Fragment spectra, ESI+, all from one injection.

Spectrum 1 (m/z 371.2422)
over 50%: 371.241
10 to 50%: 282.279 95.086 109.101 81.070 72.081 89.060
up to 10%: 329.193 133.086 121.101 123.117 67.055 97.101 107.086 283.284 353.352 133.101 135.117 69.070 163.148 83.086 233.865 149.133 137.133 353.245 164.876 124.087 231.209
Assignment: Likely formula C18H36O6 ([M+Na]+, ion C18H36NaO6+). This ion alone may not settle the call. Confidence 0.86. tR 4.1 min.
Peak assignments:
  67.055 C5H7+
  69.070 C5H9+
  81.070 C6H9+
  83.086 C6H11+
  89.060 C4H9O2+
  95.086 C7H11+
  97.101 C7H13+
  107.086 C8H11+
  109.101 C8H13+
  121.101 C9H13+
  123.117 C9H15+
  133.086 C6H13O3+
  133.101 C10H13+
  135.117 C10H15+
  137.133 C10H17+
  149.133 C11H17+
  163.148 C12H19+
  329.193 C15H30NaO6+ loss of C3H6
  371.241 C18H36NaO6+ (precursor)

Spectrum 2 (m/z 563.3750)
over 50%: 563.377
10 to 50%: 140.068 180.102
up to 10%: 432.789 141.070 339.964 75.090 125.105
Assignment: Ion formula probably C27H56NaO10+. This ion alone may not settle the call. tR 4.2 min.

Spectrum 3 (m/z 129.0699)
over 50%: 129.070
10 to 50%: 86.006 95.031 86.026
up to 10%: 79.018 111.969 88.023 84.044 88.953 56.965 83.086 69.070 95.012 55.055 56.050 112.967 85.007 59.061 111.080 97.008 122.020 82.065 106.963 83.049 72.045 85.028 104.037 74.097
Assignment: Ion formula probably C10H9+. tR 4.2 min.

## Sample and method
Species: Homo sapiens
MS platform: Q Exactive
Clinical group: healthy
Material: feces
Method: C18 positive ESI, Q Exactive
Extract: ethanol-water (9:1)
Data set: Amerindians UrbanizationGradient
